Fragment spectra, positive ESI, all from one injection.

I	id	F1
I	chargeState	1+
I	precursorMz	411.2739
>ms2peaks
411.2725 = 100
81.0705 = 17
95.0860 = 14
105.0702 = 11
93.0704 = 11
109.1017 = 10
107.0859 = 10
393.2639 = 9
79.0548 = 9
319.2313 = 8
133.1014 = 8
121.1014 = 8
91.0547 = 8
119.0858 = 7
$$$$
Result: Neutral losses: H2O to 393.2639. Fragments with one fitting formula: 133.1014 C10H13+, 121.1014 C9H13+, 119.0858 C9H11+, 109.1017 C8H13+, 107.0859 C8H11+, 105.0702 C8H9+, 95.0860 C7H11+, 93.0704 C7H9+, 91.0547 C7H7+, 81.0705 C6H9+, 79.0548 C6H7+. Possible markers: 91.0547 (benzyl or tropylium). Retention time: 674 s.

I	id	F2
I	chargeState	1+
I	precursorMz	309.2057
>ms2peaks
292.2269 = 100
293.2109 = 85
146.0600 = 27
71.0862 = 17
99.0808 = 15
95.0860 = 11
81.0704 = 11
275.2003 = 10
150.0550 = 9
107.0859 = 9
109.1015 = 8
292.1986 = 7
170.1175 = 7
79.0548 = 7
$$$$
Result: Best ion formula, uncertain: C18H29O4+. Retention time: 674 s.

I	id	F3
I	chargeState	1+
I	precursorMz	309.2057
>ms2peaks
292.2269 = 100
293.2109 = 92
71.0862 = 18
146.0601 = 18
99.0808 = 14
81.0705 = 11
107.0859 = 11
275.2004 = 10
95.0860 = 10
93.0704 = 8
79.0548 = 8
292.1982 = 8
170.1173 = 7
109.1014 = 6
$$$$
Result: Best ion formula, uncertain: C18H29O4+. Retention time: 673 s.

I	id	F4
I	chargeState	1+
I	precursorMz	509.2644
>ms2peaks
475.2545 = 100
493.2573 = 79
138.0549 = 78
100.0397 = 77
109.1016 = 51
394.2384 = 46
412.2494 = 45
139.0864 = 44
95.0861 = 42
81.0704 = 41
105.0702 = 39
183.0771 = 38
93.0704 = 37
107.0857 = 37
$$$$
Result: C29H37N2O6+; most likely C29H36N2O6 as [M+H]+. No structure assigned. Estimated probability 0.87. Retention time: 672 s.
Peaks:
  81.0704 C6H9+
  93.0704 C7H9+
  95.0861 C7H11+
  100.0397 C4H6NO2+
  105.0702 C8H9+
  107.0857 C8H11+
  109.1016 C8H13+
  138.0549 C7H8NO2+
  139.0864 C7H11N2O+
  183.0771 C8H11N2O3+
  394.2384 C25H32NO3+ (C4H5NO3 lost)
  412.2494 C25H34NO4+ (C4H3NO2 lost)

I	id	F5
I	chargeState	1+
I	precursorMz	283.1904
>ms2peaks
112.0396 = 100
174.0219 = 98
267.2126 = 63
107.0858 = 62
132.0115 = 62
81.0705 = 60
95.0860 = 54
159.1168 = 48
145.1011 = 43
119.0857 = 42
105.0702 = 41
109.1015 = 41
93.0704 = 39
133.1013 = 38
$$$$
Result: C16H27O4+; most likely C16H26O4 as [M+H]+. No structure assigned. A better scan would help confirm this. Estimated probability 0.77. Retention time: 659 s.
Peaks:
  81.0705 C6H9+
  93.0704 C7H9+ (C9H18O4 lost)
  95.0860 C7H11+ (C9H16O4 lost)
  105.0702 C8H9+ (C8H18O4 lost)
  107.0858 C8H11+ (C8H16O4 lost)
  109.1015 C8H13+ (C8H14O4 lost)
  119.0857 C9H11+ (C7H16O4 lost)
  133.1013 C10H13+ (C6H14O4 lost)
  145.1011 C11H13+ (C5H14O4 lost)

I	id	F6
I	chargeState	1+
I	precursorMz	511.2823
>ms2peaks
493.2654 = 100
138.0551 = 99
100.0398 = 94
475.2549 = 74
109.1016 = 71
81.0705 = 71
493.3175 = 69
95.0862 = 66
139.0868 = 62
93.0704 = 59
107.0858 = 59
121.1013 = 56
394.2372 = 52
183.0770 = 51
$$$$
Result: C29H39N2O6+; most likely C29H38N2O6 as [M+H]+. No structure assigned. Estimated probability 0.90. Retention time: 664 s.
Peaks:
  81.0705 C6H9+
  93.0704 C7H9+
  95.0862 C7H11+
  100.0398 C4H6NO2+
  107.0858 C8H11+
  109.1016 C8H13+
  121.1013 C9H13+
  138.0551 C7H8NO2+
  139.0868 C7H11N2O+
  183.0770 C8H11N2O3+
  394.2372 C25H32NO3+ (C4H7NO3 lost)

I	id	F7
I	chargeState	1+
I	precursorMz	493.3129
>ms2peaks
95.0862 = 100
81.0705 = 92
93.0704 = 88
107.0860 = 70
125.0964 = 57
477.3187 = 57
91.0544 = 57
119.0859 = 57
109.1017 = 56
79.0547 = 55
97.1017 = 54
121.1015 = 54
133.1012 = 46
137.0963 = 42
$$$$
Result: Fragments with one fitting formula: 137.0963 C9H13O+, 133.1012 C10H13+, 125.0964 C8H13O+, 121.1015 C9H13+, 119.0859 C9H11+, 109.1017 C8H13+, 107.0860 C8H11+, 97.1017 C7H13+, 95.0862 C7H11+, 93.0704 C7H9+, 91.0544 C7H7+, 79.0547 C6H7+. Possible markers: 91.0544 (benzyl or tropylium). Retention time: 665 s.

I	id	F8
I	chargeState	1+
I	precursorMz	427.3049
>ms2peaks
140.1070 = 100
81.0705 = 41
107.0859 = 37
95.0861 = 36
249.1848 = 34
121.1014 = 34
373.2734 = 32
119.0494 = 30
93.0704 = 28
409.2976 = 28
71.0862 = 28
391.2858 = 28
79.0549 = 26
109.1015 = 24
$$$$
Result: C24H43O6+; most likely C24H42O6 as [M+H]+. No structure assigned. Estimated probability 0.75. Retention time: 673 s.
Peaks:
  71.0862 C5H11+
  79.0549 C6H7+
  81.0705 C6H9+
  93.0704 C7H9+
  95.0861 C7H11+
  107.0859 C8H11+
  109.1015 C8H13+
  119.0494 C8H7O+
  121.1014 C9H13+
  249.1848 C16H25O2+ (C8H18O4 lost)
  373.2734 C24H37O3+ (3 H2O lost)
  391.2858 C24H39O4+ (2 H2O lost)

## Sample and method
Organism: Streptomyces clavuligerus
Acquired on: Q Exactive
Study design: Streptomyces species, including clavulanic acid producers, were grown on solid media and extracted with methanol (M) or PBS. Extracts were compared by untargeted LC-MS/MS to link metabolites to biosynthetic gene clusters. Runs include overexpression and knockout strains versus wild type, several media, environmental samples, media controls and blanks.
Genotype: nocE overexpression
Extract: methanol
Project: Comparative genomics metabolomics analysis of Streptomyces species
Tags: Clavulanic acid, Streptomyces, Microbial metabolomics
